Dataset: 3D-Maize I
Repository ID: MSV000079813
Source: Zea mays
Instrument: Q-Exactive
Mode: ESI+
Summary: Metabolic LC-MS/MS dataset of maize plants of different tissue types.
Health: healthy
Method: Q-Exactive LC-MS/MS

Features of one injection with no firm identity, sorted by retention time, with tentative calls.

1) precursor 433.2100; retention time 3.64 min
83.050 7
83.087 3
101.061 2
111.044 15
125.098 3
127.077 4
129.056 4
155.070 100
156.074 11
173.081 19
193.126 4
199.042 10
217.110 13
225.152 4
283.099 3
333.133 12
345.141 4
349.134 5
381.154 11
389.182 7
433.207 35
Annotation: Low-mass fragments fit 111.044 C6H7O2+, 83.050 C5H7O+.

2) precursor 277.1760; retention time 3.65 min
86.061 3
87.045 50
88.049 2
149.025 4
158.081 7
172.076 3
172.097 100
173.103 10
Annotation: Ion formula probably C12H25N2O5+.
Annotated peaks: 87.045: C4H7O2+; 158.081: C7H12NO3+; 172.097: C8H14NO3+

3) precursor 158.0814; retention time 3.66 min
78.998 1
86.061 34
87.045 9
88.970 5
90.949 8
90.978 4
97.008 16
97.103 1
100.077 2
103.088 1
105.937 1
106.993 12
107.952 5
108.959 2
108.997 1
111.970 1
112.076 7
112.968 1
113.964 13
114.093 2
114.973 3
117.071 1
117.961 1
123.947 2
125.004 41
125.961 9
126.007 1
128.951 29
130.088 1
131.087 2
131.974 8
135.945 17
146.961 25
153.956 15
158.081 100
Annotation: Composition C7H12NO3+; not identified further. Another ion of the same compound would help confirm this. Much of the strong signal is not assigned to this ion.

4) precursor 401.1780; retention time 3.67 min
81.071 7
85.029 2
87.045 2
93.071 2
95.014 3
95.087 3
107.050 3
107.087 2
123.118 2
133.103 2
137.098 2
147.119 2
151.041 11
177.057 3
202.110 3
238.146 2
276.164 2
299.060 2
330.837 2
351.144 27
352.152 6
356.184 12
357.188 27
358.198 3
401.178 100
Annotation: Likely formula C17H30O9 ([M+Na]+, ion C17H30NaO9+). A better scan would help confirm this.
Structure candidates for C17H30O9 [M+Na]+, most likely first: CCCCCCCCOC1OC(COC(=O)CC(=O)O)C(O)C(O)C1O (in silico), p=18%; other, p=82%
Annotated peaks: 85.029: C4H5O2+; 87.045: C4H7O2+; 93.071: C7H9+; 107.050: C7H7O+; 107.087: C8H11+; 123.118: C9H15+; 357.188: C16H30NaO7+ loss of CO2; 401.178: C17H30NaO9+ precursor

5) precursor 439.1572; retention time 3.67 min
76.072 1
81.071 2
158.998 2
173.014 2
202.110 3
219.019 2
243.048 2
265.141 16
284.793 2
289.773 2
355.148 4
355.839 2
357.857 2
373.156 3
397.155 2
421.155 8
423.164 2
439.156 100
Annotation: Ion formula probably C19H28NaO10+.

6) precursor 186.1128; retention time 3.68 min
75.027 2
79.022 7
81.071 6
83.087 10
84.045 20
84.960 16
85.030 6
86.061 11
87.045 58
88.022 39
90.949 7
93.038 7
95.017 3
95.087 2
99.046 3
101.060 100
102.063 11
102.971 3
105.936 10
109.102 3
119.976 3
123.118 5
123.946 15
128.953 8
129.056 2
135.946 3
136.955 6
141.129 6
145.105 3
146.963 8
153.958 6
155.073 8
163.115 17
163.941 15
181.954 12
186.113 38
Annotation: Ion formula probably C9H16NO3+.
Annotated peaks: 84.045: C4H6NO+; 87.045: C4H7O2+ loss of C5H9NO; 101.060: C5H9O2+ loss of C4H7NO; 186.113: C9H16NO3+ precursor

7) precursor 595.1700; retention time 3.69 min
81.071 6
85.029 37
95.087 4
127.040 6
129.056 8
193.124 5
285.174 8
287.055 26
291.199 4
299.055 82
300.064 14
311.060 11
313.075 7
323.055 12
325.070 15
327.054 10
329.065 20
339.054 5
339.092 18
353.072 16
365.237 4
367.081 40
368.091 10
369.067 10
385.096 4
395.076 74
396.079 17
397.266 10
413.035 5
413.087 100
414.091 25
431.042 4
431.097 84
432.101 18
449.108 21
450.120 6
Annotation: Low-mass fragments fit 127.040 C6H7O3+, 85.029 C4H5O2+.

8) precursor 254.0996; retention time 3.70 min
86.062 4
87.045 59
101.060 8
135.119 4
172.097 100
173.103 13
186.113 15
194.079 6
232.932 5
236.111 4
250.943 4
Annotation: Tentatively 2-[acetyl(2-acetyloxyethyl)amino]ethyl acetate, CC(=O)OCCN(CCOC(C)=O)C(C)=O (C10H17NO5, [M+Na]+).
Structure candidates for C10H17NO5 [M+Na]+, most likely first: 2-[acetyl(2-acetyloxyethyl)amino]ethyl acetate, CC(=O)OCCN(CCOC(C)=O)C(C)=O, p=64%; other, p=36%
Annotated peaks: 87.045: C4H7O2+; 101.060: C5H9O2+; 172.097: C8H14NO3+ loss of C2H3NaO2; 186.113: C9H16NO3+ loss of CHNaO2; 194.079: C8H13NNaO3+ loss of C2H4O2

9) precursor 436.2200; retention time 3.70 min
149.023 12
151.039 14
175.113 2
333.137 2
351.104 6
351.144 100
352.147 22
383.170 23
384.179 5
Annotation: Likely formula C19H30O10 ([M+NH4]+, ion C19H34NO10+).
Annotated peaks: 149.023: C8H5O3+; 151.039: C8H7O3+; 351.144: C18H23O7+ loss of CH11NO3; 383.170: C19H27O8+ loss of 2 H2O + NH3

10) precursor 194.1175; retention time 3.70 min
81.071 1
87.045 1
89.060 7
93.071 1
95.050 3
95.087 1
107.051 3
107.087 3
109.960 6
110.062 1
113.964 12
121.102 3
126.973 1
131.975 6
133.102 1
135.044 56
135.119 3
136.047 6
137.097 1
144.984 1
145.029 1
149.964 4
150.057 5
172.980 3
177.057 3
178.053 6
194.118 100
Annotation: Ion formula probably C11H16NO2+.
Annotated peaks: 135.044: C8H7O2+ loss of C3H9N; 194.118: C11H16NO2+ precursor

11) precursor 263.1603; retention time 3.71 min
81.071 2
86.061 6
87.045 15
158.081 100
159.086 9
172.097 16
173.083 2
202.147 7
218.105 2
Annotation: Ion formula probably C11H23N2O5+.
Structure candidates, most likely first: NCCOCCOCCNC(=O)CCCC(=O)O as [M+H]+, p=6%; 2-(butanoylamino)-5-ethoxy-5-oxopentanoic acid, CCCC(=O)NC(CCC(=O)OCC)C(=O)O as [M+NH4]+, p=6%; other, p=88%
Annotated peaks: 87.045: C4H7O2+; 158.081: C7H12NO3+; 172.097: C8H14NO3+ loss of C3H9NO2

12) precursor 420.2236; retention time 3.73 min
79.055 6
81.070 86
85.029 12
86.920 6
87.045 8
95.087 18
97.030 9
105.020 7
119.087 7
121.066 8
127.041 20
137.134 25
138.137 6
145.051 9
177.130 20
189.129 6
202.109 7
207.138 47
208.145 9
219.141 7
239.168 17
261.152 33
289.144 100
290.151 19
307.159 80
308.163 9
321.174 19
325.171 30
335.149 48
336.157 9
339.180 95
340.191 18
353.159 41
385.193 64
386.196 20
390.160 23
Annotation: Likely formula C19H30O9 ([M+NH4]+, ion C19H34NO9+). A better scan would help confirm this.
Structure candidates for C19H30O9 [M+NH4]+, most likely first: C=CC(C)(CCC=C(C)C)OC1OC(COC(=O)CC(=O)O)C(O)C(O)C1O, p=32%; CC(C)=CCCC(C)=CCOC1OC(COC(=O)CC(=O)O)C(O)C(O)C1O, p=24%; other, p=44%
Annotated peaks: 81.070: C6H9+; 85.029: C4H5O2+; 97.030: C5H5O2+; 145.051: C6H9O4+; 207.138: C13H19O2+; 239.168: C17H21N+•; 289.144: C17H21O4+; 290.151: C17H22O4+•; 335.149: C18H23O6+ loss of CH11NO3; 339.180: C18H27O6+ loss of CH7NO3; 353.159: C18H25O7+ loss of CH9NO2

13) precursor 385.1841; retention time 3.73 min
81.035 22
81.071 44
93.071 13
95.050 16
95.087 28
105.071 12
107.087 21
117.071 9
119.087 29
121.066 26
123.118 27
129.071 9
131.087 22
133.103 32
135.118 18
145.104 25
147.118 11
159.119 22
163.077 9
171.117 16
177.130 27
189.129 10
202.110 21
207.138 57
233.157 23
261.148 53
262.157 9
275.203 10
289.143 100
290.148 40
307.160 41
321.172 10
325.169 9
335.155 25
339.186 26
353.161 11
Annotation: Low-mass fragments fit 171.117 C13H15+, 135.118 C10H15+, 95.050 C6H7O+, 81.071 C6H9+.

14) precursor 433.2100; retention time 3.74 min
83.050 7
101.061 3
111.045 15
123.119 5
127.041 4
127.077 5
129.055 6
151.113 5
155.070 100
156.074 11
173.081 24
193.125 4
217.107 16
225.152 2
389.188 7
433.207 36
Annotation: Low-mass fragments fit 129.055 C6H9O3+, 111.045 C6H7O2+, 83.050 C5H7O+.

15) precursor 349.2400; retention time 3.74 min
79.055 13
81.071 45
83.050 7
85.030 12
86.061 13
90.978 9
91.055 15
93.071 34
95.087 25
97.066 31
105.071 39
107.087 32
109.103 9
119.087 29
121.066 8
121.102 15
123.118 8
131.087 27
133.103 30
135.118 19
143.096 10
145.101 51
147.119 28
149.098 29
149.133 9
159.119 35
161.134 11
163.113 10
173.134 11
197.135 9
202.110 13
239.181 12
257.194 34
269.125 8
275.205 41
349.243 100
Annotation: Low-mass fragments fit 149.133 C11H17+, 145.101 C11H13+, 135.118 C10H15+, 81.071 C6H9+.

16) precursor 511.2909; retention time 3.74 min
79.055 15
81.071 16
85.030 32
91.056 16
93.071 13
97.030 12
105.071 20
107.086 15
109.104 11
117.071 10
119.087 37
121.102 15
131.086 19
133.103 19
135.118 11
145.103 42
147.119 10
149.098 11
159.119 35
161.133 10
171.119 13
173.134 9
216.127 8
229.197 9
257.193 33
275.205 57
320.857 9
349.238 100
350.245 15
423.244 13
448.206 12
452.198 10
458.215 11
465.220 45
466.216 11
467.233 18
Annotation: Ion formula probably C27H43O9+. A better scan would help confirm this.
